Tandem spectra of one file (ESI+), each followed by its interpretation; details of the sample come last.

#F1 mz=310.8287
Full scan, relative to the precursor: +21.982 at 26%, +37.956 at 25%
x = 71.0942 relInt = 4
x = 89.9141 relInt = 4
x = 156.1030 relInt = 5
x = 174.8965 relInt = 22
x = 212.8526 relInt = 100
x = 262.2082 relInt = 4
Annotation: Likely inorganic or metal-containing ion. This scan alone may not settle the call. (p = 0.78). Elutes at 6.7 min. Collision energy 35.

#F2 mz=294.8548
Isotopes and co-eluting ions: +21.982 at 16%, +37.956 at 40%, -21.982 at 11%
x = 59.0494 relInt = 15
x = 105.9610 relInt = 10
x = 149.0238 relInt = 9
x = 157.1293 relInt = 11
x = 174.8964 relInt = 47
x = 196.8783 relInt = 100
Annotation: Likely inorganic or metal-containing ion. This scan alone may not settle the call. (p = 0.78). Elutes at 6.7 min. Collision energy 35.

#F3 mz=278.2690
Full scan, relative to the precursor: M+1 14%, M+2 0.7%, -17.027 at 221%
x = 57.0702 relInt = 40 label = C4H9+
x = 59.0495 relInt = 100 label = C3H7O+
x = 71.0860 relInt = 35 label = C5H11+
x = 82.8745 relInt = 2
x = 85.1017 relInt = 26 label = C6H13+ loss of C9H23NO3
x = 98.9847 relInt = 11
x = 103.0759 relInt = 71 label = C5H11O2+ loss of C10H25NO
x = 109.0288 relInt = 6
x = 121.0866 relInt = 14 label = C5H13O3+ loss of C10H23N
x = 127.0394 relInt = 10
x = 149.0237 relInt = 7
x = 180.9044 relInt = 3
x = 201.0466 relInt = 3
x = 219.0580 relInt = 3
x = 274.8145 relInt = 2
Annotation: [M+NH4]+ of C15H32O3; a weak lead is 1-[2-(2-methoxyethoxy)ethoxy]decane, CCCCCCCCCCOCCOCCOC or something close to it. Class: Organooxygen compounds. (p = 0.52). Elutes at 6.7 min. Collision energy 35.
Structure candidates for C15H32O3 [M+NH4]+, most likely first: 1-[2-(2-methoxyethoxy)ethoxy]decane, CCCCCCCCCCOCCOCCOC 0.52; 2-(1-decoxypropan-2-yloxy)ethanol, CCCCCCCCCCOCC(C)OCCO 0.04; something else 0.44

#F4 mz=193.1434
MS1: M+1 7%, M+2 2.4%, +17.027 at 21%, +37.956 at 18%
x = 55.9525 relInt = 3
x = 57.0337 relInt = 3
x = 59.0495 relInt = 100 label = C3H7O+ loss of C6H14O3
x = 165.0379 relInt = 4
Annotation: Likely formula C9H20O4 ([M+H]+, ion C9H21O4+). (p = 0.72). Elutes at 6.7 min. Collision energy 35.
Structure candidates for C9H20O4 [M+H]+, most likely first: 3-[3-(3-hydroxypropoxy)propoxy]propan-1-ol, OCCCOCCCOCCCO 0.14; CC(CO)OCCCOCCCO (in silico) 0.07; CCOCCC(OCC)OCCO (in silico) 0.04; something else 0.75

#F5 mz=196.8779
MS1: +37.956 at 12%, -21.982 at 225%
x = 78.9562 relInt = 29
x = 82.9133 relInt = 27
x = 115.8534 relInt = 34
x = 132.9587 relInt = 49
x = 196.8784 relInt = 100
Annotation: Likely inorganic or metal-containing ion. (p = 0.65). Elutes at 6.7 min. Collision energy 35.

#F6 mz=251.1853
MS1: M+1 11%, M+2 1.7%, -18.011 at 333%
x = 57.0337 relInt = 16 label = C3H5O+ loss of C9H22O4
x = 59.0495 relInt = 100 label = C3H7O+ loss of C9H20O4
x = 62.0577 relInt = 5
x = 63.0567 relInt = 5
x = 117.0917 relInt = 5 label = C6H13O2+ loss of C6H14O3
x = 176.8761 relInt = 10
Annotation: Tentatively Tetrapropylene glycol, CC(O)COC(C)COC(C)COC(C)CO (C12H26O5, [M+H]+). Class: Organooxygen compounds. (p = 0.53). Elutes at 6.7 min. Collision energy 35.
Structure candidates for C12H26O5 [M+H]+, most likely first: Tetrapropylene glycol, CC(O)COC(C)COC(C)COC(C)CO 0.53; CC(O)COC(C)COCC(C)OCC(C)O 0.06; 1-[2-[2-(2-hydroxypropoxy)propoxy]propoxy]propan-2-ol, CC(O)COCC(C)OCC(C)OCC(C)O 0.05; CC(O)COCC(C)OC(C)COCC(C)O 0.05; 3-[3-[3-(3-hydroxypropoxy)propoxy]propoxy]propan-1-ol, OCCCOCCCOCCCOCCCO 0.05; something else 0.26

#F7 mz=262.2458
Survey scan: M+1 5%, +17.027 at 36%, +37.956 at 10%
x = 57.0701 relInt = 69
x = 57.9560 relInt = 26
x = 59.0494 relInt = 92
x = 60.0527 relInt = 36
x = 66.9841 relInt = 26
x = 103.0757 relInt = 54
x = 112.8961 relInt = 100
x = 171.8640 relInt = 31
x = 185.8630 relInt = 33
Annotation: Composition C15H33O3+; not identified further. The selected precursor is its M+1 isotope peak. Elutes at 6.7 min. Collision energy 35.

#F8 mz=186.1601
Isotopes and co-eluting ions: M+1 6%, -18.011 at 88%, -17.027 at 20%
x = 58.0654 relInt = 64 label = C3H8N+ loss of C6H12N2O
x = 84.0810 relInt = 26 label = C5H10N+ loss of C4H10N2O
x = 96.0608 relInt = 17
x = 98.1218 relInt = 15
x = 100.0762 relInt = 100 label = C5H10NO+ loss of C4H10N2
x = 105.0718 relInt = 19
x = 112.8961 relInt = 26
x = 127.1233 relInt = 49 label = C7H15N2+ loss of C2H5NO
x = 143.1183 relInt = 27 label = C7H15N2O+ loss of C2H5N
x = 181.7877 relInt = 18
Annotation: Likely formula C9H19N3O ([M+H]+, ion C9H20N3O+). (p = 0.73). Elutes at 6.7 min. Collision energy 35.

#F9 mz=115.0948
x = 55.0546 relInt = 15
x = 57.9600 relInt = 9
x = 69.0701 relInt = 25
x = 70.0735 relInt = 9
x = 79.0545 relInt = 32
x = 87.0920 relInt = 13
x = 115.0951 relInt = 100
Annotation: Composition C6H12NO+; not identified further. The selected precursor is its M+1 isotope peak. (p = 0.98) The spectrum may be mixed. Elutes at 6.8 min. Collision energy 35.

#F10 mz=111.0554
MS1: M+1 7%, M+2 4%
x = 60.9762 relInt = 10
x = 69.0181 relInt = 11
x = 81.0451 relInt = 13 label = C4H5N2+ loss of CH2O
x = 82.0530 relInt = 100
x = 83.0608 relInt = 58 label = C4H7N2+ loss of CO
x = 97.9867 relInt = 10
x = 98.0836 relInt = 10
x = 111.0557 relInt = 79 label = C5H7N2O+ precursor
Annotation: Likely Imidazole-4-acetaldehyde, O=CCc1c[nH]cn1 (C5H6N2O, [M+H]+). Class: Azoles. (p = 0.81). Elutes at 6.8 min. Collision energy 35.
Structure candidates for C5H6N2O [M+H]+, most likely first: Imidazole-4-acetaldehyde, O=CCc1c[nH]cn1 0.81; something else 0.19

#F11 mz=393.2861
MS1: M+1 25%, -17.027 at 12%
x = 65.9227 relInt = 4
x = 159.9824 relInt = 4
x = 174.8964 relInt = 5
x = 196.8783 relInt = 15
x = 208.1337 relInt = 5 label = C12H18NO2+ loss of C9H19N3O
x = 292.2034 relInt = 5 label = C16H26N3O2+ loss of C5H11NO
x = 302.1878 relInt = 11 label = C19H26O3+•
x = 332.6767 relInt = 4
x = 376.2608 relInt = 100 label = C21H34N3O3+ loss of NH3
Annotation: [M+NH4]+ of C21H33N3O3; a weak lead is CC(C)(C)C(=O)Nc1cc(NC(=O)C(C)(C)C)cc(NC(=O)C(C)(C)C)c1 or something close to it. Class: Benzene and substituted derivatives. (p = 0.50). Elutes at 6.8 min. Collision energy 35.
Structure candidates for C21H33N3O3 [M+NH4]+, most likely first: CC(C)(C)C(=O)Nc1cc(NC(=O)C(C)(C)C)cc(NC(=O)C(C)(C)C)c1 0.36; something else 0.64

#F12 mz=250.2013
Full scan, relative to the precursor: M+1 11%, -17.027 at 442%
x = 57.0338 relInt = 100 label = C3H5O+ loss of C9H23NO3
x = 59.0495 relInt = 46 label = C3H7O+ loss of C9H21NO3
x = 85.9783 relInt = 6
x = 99.0807 relInt = 10 label = C6H11O+ loss of C6H17NO3
x = 157.1228 relInt = 12 label = C9H17O2+ loss of C3H11NO2
x = 176.8757 relInt = 12
x = 212.8531 relInt = 7
Annotation: Tentative composition C12H28NO4+. (p = 0.67). Elutes at 6.8 min. Collision energy 35.
Structure candidates for C12H24O4 [M+NH4]+, most likely first: C=CCOCC(C)OCC(C)OCC(C)O 0.31; 2-[2-(2-prop-2-enoxypropoxy)propoxy]propan-1-ol, C=CCOC(C)COC(C)COC(C)CO 0.05; something else 0.64

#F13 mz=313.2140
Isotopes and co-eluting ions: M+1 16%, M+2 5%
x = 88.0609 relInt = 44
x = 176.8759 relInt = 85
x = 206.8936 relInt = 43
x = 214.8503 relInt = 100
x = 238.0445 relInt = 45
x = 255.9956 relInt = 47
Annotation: Composition C16H34KO3+; not identified further. This ion alone may not settle the call. Much of the strong signal is not assigned to this ion. Elutes at 6.8 min. Collision energy 35.

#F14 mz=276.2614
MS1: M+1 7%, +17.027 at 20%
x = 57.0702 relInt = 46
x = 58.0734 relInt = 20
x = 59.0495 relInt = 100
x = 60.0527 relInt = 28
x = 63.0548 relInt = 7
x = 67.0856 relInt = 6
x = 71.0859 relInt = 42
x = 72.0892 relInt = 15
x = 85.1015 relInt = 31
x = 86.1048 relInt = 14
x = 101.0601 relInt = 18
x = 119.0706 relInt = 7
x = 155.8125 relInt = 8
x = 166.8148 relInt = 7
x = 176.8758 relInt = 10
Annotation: Likely formula C16H34O3 ([M+H]+, ion C16H35O3+). The selected precursor is its M+1 isotope peak. (p = 0.90). Elutes at 6.8 min. Collision energy 35.

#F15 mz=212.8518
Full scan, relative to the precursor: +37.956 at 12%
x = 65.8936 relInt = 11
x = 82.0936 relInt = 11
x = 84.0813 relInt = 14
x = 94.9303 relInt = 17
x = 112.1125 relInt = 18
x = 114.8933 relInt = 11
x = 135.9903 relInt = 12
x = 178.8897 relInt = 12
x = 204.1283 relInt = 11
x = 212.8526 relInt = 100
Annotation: Likely inorganic or metal-containing ion. This scan alone may not settle the call. (p = 0.78). Elutes at 6.8 min. Collision energy 35.

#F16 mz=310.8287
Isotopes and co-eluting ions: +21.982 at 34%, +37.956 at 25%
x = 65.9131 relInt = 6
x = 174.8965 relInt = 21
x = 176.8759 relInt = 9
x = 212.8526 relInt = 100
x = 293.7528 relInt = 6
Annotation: Likely inorganic or metal-containing ion. This scan alone may not settle the call. (p = 0.78). Elutes at 6.8 min. Collision energy 35.

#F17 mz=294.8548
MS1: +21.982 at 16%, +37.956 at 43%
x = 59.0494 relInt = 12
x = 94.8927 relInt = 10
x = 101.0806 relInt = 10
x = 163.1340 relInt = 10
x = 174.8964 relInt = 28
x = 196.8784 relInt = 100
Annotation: Likely inorganic or metal-containing ion. This scan alone may not settle the call. (p = 0.78). Elutes at 6.8 min. Collision energy 35.

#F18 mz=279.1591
x = 57.0702 relInt = 30 label = C4H9+
x = 58.0736 relInt = 6
x = 59.0495 relInt = 54 label = C3H7O+
x = 60.0528 relInt = 7
x = 71.0857 relInt = 14 label = C5H11+
x = 85.1014 relInt = 9 label = C6H13+ loss of C10H10O4
x = 86.1048 relInt = 6
x = 91.9406 relInt = 3
x = 94.1240 relInt = 3
x = 103.0758 relInt = 33 label = C5H11O2+ loss of C11H12O2
x = 104.0790 relInt = 6
x = 115.8639 relInt = 4
x = 121.0288 relInt = 5 label = C7H5O2+ loss of C9H18O2
x = 121.0862 relInt = 4
x = 149.0238 relInt = 100 label = C8H5O3+ loss of C8H18O
x = 149.9725 relInt = 4
x = 149.9912 relInt = 5
x = 150.0013 relInt = 3
x = 150.0092 relInt = 5
x = 154.9417 relInt = 7
x = 180.9046 relInt = 7
x = 201.0467 relInt = 15
x = 219.0580 relInt = 23
x = 244.7342 relInt = 4
x = 253.3041 relInt = 4
Annotation: Likely formula C16H22O4 ([M+H]+, ion C16H23O4+). Class: Benzene and substituted derivatives. (p = 0.73) The spectrum may be mixed. Elutes at 6.8 min. Collision energy 35.
Structure candidates for C16H22O4 [M+H]+, most likely first: Octyl hydrogen phthalate, CCCCCCCCOC(=O)c1ccccc1C(=O)O 0.10; Dibutyl phthalate, CCCCOC(=O)c1ccccc1C(=O)OCCCC 0.06; Diisobutyl phthalate, CC(C)COC(=O)c1ccccc1C(=O)OCC(C)C 0.05; something else 0.79

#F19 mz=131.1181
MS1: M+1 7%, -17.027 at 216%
x = 60.0447 relInt = 17 label = C2H6NO+ loss of C4H9N
x = 72.0448 relInt = 8 label = C3H6NO+ loss of C3H9N
x = 72.0812 relInt = 100 label = C4H10N+ (*CCCCN)
x = 114.0918 relInt = 74 label = C6H12NO+ loss of NH3
x = 131.1185 relInt = 12 label = C6H15N2O+ precursor
Annotation: Likely N-acetylputrescine, CC(=O)NCCCCN (C6H14N2O, [M+H]+). Class: Carboximidic acids and derivatives. (p = 0.83). Elutes at 6.8 min. Collision energy 35.
Structure candidates for C6H14N2O [M+H]+, most likely first: N-acetylputrescine, CC(=O)NCCCCN 0.83; something else 0.17

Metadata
Source: Vibrio cholerae
Acquired on: Thermo Fusion Orbitrap
Study design: Vibrio cholerae wild type and mutants lacking (p)ppGpp synthesis/hydrolysis genes and/or dksA were profiled by untargeted metabolomics to understand increased beta-lactam sensitivity. Mutant metabolomes are compared with the wild type N16961 to find changes in cell wall and membrane metabolites.
Sample metadata: strain: N16961 background; material: bacterial cells; method: hilic pos
Dataset: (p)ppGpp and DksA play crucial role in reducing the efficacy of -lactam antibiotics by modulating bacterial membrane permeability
